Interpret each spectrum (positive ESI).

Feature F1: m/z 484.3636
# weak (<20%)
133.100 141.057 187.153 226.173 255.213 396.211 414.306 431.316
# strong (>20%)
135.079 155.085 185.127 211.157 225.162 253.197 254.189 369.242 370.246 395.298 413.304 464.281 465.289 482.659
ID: Ion formula probably C27H50NO6+. This scan alone may not settle the call. tR 4.5 min.

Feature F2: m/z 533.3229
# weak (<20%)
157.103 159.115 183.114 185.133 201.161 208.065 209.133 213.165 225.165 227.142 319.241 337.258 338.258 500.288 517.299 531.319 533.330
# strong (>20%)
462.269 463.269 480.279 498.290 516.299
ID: Ion formula C26H49N2O7S+; adduct and structure open. This scan alone may not settle the call. tR 4.6 min.

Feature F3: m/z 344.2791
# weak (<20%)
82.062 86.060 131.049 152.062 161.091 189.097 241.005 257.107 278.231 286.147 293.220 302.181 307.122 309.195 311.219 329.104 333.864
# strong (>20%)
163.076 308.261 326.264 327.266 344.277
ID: Ion formula probably C19H38NO4+. tR 4.6 min.

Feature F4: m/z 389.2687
# weak (<20%)
83.085 [C6H11+] 133.100 [C10H13+] 145.095 159.115 185.130 187.151 199.147 [C15H19+] 211.150 229.158 [C16H21O+] 243.141 247.172 253.192 261.143 335.230 355.263 373.267 387.123
# strong (>20%)
131.085 [C10H11+] 353.243 371.257 [C24H35O3+ loss of H2O] 372.255 389.266 [precursor]
ID: Ion formula probably C24H37O4+. Likely class: Steroids and steroid derivatives. tR 4.7 min.
Structure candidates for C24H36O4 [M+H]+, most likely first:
  0.25 3,12-Diketocholanic acid, CC(CCC(=O)O)C1CCC2C3CCC4CC(=O)CCC4(C)C3CC(=O)C12C
  0.07 3beta-Hydroxy-11-oxo-5beta-chol-8-en-24-oic Acid, CC(CCC(=O)O)C1CCC2C3=C(C(=O)CC21C)C1(C)CCC(O)CC1CC3
  0.04 3alpha-Hydroxy-15-oxo-5beta-chol-8-en-24-oic Acid, CC(CCC(=O)O)C1CC(=O)C2C3=C(CCC21C)C1(C)CCC(O)CC1CC3
  0.64 none of these

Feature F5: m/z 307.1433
# weak (<20%)
119.048 144.081 [C10H10N+] 148.047
# strong (>20%)
147.043 [C9H7O2+] 307.142 [precursor]
ID: Tentatively O=C(C=Cc1ccc(O)cc1)NCCc1c[nH]c2ccccc12 (C19H18N2O2, [M+H]+). Likely class: Indoles and derivatives. tR 4.7 min.
Structure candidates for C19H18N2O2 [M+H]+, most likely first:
  0.57 O=C(C=Cc1ccc(O)cc1)NCCc1c[nH]c2ccccc12
  0.03 O=C(C=Cc1ccc(O)cc1)NCCc1cc2ccccc2[nH]1
  0.40 none of these

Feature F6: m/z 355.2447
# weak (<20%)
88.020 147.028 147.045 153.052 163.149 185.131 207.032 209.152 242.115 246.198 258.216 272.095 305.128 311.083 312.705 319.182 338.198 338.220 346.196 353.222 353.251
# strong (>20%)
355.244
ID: Ion formula C18H36NaO5+; adduct and structure open. This ion alone may not settle the call. tR 4.8 min.

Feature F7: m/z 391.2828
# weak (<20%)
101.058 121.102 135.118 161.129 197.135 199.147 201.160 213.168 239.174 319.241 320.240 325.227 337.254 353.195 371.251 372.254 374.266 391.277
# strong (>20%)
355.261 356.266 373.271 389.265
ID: Ion formula C24H39O4+; adduct and structure open. tR 4.8 min.

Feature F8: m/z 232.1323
# weak (<20%)
119.085 [C9H11+] 139.079 143.081 159.001 160.130 162.001 172.101 175.097 189.072 205.105 217.110 218.111
# strong (>20%)
204.102 [C12H14NO2+ loss of C2H4] 232.131 [precursor]
ID: Ion formula probably C14H18NO2+. The call may need more than this one scan. tR 4.8 min.

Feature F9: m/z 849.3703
# weak (<20%)
145.024 [C4H5N2O4+] 148.048 266.096 [C20H12N+] 297.113 [C21H15NO+•] 308.074 [C12H12N4O6+•] 326.109 [C14H18N2O7+•] 352.087 673.329 703.337 [C43H47N2O7+] 808.999
# strong (>20%)
147.044 [C9H7O2+] 177.053 [C8H7N3O2+•] 235.141 261.120 265.153 [C14H21N2O3+] 291.136 [C20H19O2+] 307.092 [C14H15N2O6+] 325.109 [C22H15NO2+•] 351.087 [C21H11N4O2+] 439.191 808.003 849.370 [precursor]
ID: C47H53N4O11+; most likely C47H52N4O11 as [M+H]+. No structure assigned. tR 4.8 min.

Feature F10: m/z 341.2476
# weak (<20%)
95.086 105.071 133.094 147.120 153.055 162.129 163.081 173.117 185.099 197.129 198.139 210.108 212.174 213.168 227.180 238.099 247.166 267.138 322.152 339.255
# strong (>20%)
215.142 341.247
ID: Ion formula C23H33O2+; adduct and structure open. This scan alone may not settle the call. tR 5.1 min.

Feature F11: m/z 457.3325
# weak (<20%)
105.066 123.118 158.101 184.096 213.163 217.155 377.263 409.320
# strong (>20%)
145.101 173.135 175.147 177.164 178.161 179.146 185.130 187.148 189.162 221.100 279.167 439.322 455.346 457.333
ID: Losses from the precursor: H2O to 439.322. Small ions: 105.066 C3H9N2O2+. tR 5.2 min.

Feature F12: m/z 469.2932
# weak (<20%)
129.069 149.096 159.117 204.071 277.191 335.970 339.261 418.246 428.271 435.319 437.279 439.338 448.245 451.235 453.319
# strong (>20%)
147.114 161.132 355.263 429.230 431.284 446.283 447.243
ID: Small ions: 161.132 C12H17+, 159.117 C12H15+, 149.096 C10H13O+. tR 5.2 min.

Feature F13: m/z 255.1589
# weak (<20%)
95.085 [C7H11+] 135.113 137.100 139.077 149.138 150.056 151.141 155.974 167.144 180.065 181.135 191.155 195.178 196.134 224.120 229.080 231.983 233.132 235.142 242.140
# strong (>20%)
195.137 [C12H19O2+ loss of C2H4O2] 255.159 [precursor]
ID: C14H23O4+; most likely C14H22O4 as [M+H]+. No structure assigned. This scan alone may not settle the call. tR 5.2 min.

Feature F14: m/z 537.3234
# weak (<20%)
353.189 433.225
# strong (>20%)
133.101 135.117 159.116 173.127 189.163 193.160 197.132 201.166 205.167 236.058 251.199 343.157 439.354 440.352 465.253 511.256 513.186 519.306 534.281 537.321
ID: Ion formula probably C30H49O6S+. tR 5.3 min.

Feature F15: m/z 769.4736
# weak (<20%)
115.039 [C5H7O3+] 133.048 [C5H9O4+] 163.064 175.147 [C13H19+] 207.173 [C14H23O+] 208.178 233.183 243.204 259.081 [C11H15O7+] 295.107 409.350 440.351 441.373 475.377 [C30H51O4+] 571.400 589.402 590.411 607.422
# strong (>20%)
421.345 [C30H45O+] 439.356 [C30H47O2+] 457.366 [C30H49O3+] 458.370
ID: Ion formula probably C41H69O13+. tR 5.4 min.

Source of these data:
Source: Mus musculus
Acquired on: maXis
Sample: health: autism spectrum disorder model
Dataset: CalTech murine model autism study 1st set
